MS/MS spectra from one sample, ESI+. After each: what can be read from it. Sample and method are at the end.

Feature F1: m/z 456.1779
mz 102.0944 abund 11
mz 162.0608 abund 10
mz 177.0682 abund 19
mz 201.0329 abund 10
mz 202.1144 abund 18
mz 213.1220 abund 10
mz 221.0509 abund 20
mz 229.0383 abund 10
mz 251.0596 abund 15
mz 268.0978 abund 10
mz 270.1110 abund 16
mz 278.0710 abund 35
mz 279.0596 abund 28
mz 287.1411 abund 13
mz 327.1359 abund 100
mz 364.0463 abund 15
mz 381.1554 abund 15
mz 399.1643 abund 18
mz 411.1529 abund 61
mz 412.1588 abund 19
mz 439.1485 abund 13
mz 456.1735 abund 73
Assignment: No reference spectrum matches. No confident formula. Precursor loses C5H7NO3 to 327.1359. tR 203 s.

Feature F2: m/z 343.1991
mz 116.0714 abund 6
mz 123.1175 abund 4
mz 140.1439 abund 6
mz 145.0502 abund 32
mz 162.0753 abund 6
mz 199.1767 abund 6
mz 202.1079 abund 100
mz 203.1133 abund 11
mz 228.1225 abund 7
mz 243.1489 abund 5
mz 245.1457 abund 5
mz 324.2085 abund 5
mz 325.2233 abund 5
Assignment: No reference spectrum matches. No confident formula. Fragments with one fitting formula: 140.1439 C9H18N+, 116.0714 C5H10NO2+. tR 169 s.

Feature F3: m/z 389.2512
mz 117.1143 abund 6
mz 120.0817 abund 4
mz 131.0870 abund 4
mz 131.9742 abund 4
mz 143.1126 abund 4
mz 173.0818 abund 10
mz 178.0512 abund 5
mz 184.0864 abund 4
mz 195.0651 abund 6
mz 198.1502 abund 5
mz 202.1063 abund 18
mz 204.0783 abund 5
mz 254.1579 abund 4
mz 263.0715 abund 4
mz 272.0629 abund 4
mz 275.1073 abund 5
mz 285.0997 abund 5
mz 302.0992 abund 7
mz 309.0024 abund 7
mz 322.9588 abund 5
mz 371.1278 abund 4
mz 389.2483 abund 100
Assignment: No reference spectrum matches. No confident formula. Fragments with one fitting formula: 131.0870 C10H11+, 120.0817 C8H10N+, 117.1143 C4H13N4+. Often a marker: 120.0817 (phenylalanine immonium); isomers are possible. tR 193 s.

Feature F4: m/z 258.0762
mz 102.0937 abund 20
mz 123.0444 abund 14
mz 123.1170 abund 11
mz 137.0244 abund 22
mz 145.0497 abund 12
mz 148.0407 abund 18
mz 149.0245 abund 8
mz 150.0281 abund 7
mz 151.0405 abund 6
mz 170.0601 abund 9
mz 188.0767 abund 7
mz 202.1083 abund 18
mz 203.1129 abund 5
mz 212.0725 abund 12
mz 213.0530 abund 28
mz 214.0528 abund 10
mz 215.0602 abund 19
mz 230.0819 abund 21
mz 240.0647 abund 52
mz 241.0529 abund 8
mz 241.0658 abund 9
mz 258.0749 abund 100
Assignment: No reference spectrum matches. No confident formula. Precursor loses CO to 230.0819, CH2O2 to 212.0725. tR 196 s.

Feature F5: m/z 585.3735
mz 102.0924 abund 70 <C5H12NO+>
mz 110.0974 abund 5 <C7H12N+>
mz 123.1189 abund 7
mz 184.1695 abund 9 <C11H22NO+>
mz 186.9826 abund 5
mz 189.0154 abund 5 <C5H5N2O6+>
mz 202.1080 abund 100 <C9H16NO4+>
mz 203.1131 abund 6
mz 284.1855 abund 27 <C15H26NO4+>
mz 285.1902 abund 12
mz 324.2175 abund 10 <C18H30NO4+>
mz 327.1676 abund 5 <C13H27O9+>
mz 327.2376 abund 5
mz 345.2405 abund 5 <C17H33N2O5+>
mz 385.2676 abund 15
mz 386.2759 abund 8
mz 402.2130 abund 7 <C19H32NO8+>
mz 404.2262 abund 7
mz 467.3456 abund 9
mz 468.3503 abund 5
mz 558.0131 abund 20
mz 585.3763 abund 79 <C30H53N2O9+ precursor>
Assignment: Best ion formula, uncertain: C30H53N2O9+. tR 156 s.

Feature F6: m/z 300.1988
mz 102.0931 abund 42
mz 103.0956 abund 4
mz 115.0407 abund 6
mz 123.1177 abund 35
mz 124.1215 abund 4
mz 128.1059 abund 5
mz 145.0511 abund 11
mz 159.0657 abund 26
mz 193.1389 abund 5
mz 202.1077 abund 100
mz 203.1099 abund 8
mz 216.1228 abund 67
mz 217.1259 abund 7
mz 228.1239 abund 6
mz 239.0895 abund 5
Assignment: Probably not a sample metabolite as such: magnesium adduct ion, MgC12H31NO4Na+. tR 172 s.

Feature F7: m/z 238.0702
mz 123.0469 abund 12
mz 149.0223 abund 11
mz 151.0403 abund 8 <C8H7O3+>
mz 166.0566 abund 5
mz 177.0418 abund 7
mz 192.0656 abund 100 <C10H10NO3+>
mz 193.0675 abund 17
mz 232.9122 abund 4
Assignment: Ion C11H12NO5+, likely [M+H]+ of C11H11NO5; structure open. This scan alone may not settle the call. tR 136 s.

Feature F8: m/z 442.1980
mz 120.0798 abund 12
mz 132.0854 abund 5
mz 178.0504 abund 47 <C9H8NO3+>
mz 198.0914 abund 6 <C13H12NO+>
mz 199.0981 abund 9 <C10H15O4+>
mz 206.0815 abund 100 <C11H12NO3+>
mz 207.0842 abund 8
mz 212.1322 abund 5
mz 220.0966 abund 23 <C12H14NO3+>
mz 221.1031 abund 7 <C9H17O6+>
mz 230.1252 abund 5
mz 237.1273 abund 5 <C17H17O+>
mz 264.1246 abund 10 <C14H18NO4+>
mz 265.1225 abund 4 <C18H17O2+>
mz 311.1681 abund 5
mz 312.1832 abund 5
mz 328.0651 abund 6
mz 329.0624 abund 5
mz 357.1835 abund 7 <C20H25N2O4+>
mz 422.1800 abund 9
mz 440.1804 abund 10
mz 442.1988 abund 16 <C23H28N3O6+ precursor>
Assignment: Best ion formula, uncertain: C23H28N3O6+. tR 158 s.

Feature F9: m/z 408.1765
mz 152.1089 abund 30
mz 166.0508 abund 100 <C8H8NO3+>
mz 167.0534 abund 15
mz 204.0669 abund 26 <C11H10NO3+>
mz 232.0558 abund 4 <C7H10N3O6+>
mz 234.1117 abund 14 <C13H16NO3+>
mz 345.1434 abund 5 <C18H21N2O5+>
Assignment: Best ion formula, uncertain: C19H26N3O7+. tR 187 s.

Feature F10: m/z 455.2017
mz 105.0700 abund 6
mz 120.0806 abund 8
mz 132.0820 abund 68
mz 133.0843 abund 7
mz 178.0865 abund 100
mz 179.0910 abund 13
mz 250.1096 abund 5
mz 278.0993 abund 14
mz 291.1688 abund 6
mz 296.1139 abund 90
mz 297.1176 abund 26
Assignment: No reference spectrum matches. Formula candidates: C21H31N2O9+ 0.24. Fragments with one fitting formula: 132.0820 C9H10N+, 120.0806 C8H10N+, 105.0700 C8H9+. tR 185 s.

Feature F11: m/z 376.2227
mz 98.0623 abund 10
mz 107.0858 abund 8 <C8H11+>
mz 120.0826 abund 6
mz 123.0233 abund 6
mz 149.0603 abund 4 <C9H9O2+>
mz 166.0884 abund 7
mz 178.0512 abund 5 <C9H8NO3+>
mz 183.1455 abund 10
mz 202.1094 abund 6 <C9H16NO4+>
mz 207.1366 abund 5
mz 217.1375 abund 5
mz 237.1449 abund 5
mz 263.1383 abund 100 <C14H19N2O3+>
mz 264.1405 abund 12
mz 331.2154 abund 5
Assignment: Best ion formula, uncertain: C20H30N3O4+. tR 197 s.
Ranked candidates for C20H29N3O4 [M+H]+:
Ile-Pro-Phe, CCC(C)C(N)C(=O)N1CCCC1C(=O)NC(Cc1ccccc1)C(=O)O, p=0.38
Leu-Pro-Phe, CC(C)CC(N)C(=O)N1CCCC1C(=O)NC(Cc1ccccc1)C(=O)O, p=0.05
not listed, p=0.57

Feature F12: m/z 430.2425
mz 115.0395 abund 11 <C5H7O3+>
mz 123.1185 abund 15
mz 159.0659 abund 30 <C7H11O4+>
mz 176.0930 abund 5 <C7H14NO4+>
mz 216.1243 abund 100 <C10H18NO4+>
mz 217.1251 abund 7
mz 242.1385 abund 10 <C12H20NO4+>
mz 317.0717 abund 12
Assignment: [M+H]+ of C21H35NO8; best candidate, uncertain: COC(=O)CCC(=O)OCCN1C(C)(C)CC(OC(=O)CCC(=O)OC)CC1(C)C. This scan alone may not settle the call. tR 188 s.
Ranked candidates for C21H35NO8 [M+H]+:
COC(=O)CCC(=O)OCCN1C(C)(C)CC(OC(=O)CCC(=O)OC)CC1(C)C, p=0.56
not listed, p=0.44

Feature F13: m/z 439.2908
mz 116.0722 abund 16
mz 186.1073 abund 4
mz 199.1816 abund 13 <C11H23N2O+>
mz 213.1236 abund 100 <C10H17N2O3+>
mz 214.1273 abund 9
mz 218.0829 abund 4 <C12H12NO3+>
mz 437.2243 abund 9
Assignment: Tentatively CCC(C)C(N)C(=O)NC(CC(C)C)C(=O)N1CCCC1C(=O)N1CCCC1C(=O)O or a related isomer (C22H38N4O5, [M+H]+). Likely class: Polypeptides. tR 169 s.
Ranked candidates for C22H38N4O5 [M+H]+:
CCC(C)C(N)C(=O)NC(CC(C)C)C(=O)N1CCCC1C(=O)N1CCCC1C(=O)O, p=0.15
CCC(C)C(NC(=O)C(N)CC(C)C)C(=O)N1CCCC1C(=O)N1CCCC1C(=O)O (in silico), p=0.06
CC(C)CC(N)C(=O)NC(CC(C)C)C(=O)N1CCCC1C(=O)N1CCCC1C(=O)O (in silico), p=0.05
CCC(C)C(N)C(=O)NC(C(=O)N1CCCC1C(=O)N1CCCC1C(=O)O)C(C)CC (in silico), p=0.04
not listed, p=0.70

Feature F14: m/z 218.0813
mz 101.0672 abund 5
mz 144.0856 abund 15
mz 145.0667 abund 5
mz 170.0573 abund 10
mz 172.0760 abund 100 <C11H10NO+>
mz 200.0719 abund 10 <C12H10NO2+>
Assignment: Best ion formula, uncertain: C12H12NO3+. The call may need more than this one scan. tR 195 s.

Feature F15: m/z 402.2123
mz 102.0969 abund 6
mz 103.0868 abund 5 <C4H11N2O+>
mz 123.1151 abund 17
mz 145.0526 abund 22 <C9H7NO+•>
mz 151.9803 abund 9
mz 162.0793 abund 4
mz 164.9872 abund 6
mz 169.0500 abund 4 <C8H9O4+>
mz 202.1097 abund 100 <C10H12N5+>
mz 203.1115 abund 20
mz 298.1341 abund 4
Assignment: Ion C20H28N5O4+, likely [M+H]+ of C20H27N5O4; structure open. This scan alone may not settle the call. tR 137 s.

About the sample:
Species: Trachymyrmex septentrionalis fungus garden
Instrument: maXis
Method: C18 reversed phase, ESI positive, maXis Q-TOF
Material: fungus garden
Extract: dichloromethane:methanol 2:1
Study: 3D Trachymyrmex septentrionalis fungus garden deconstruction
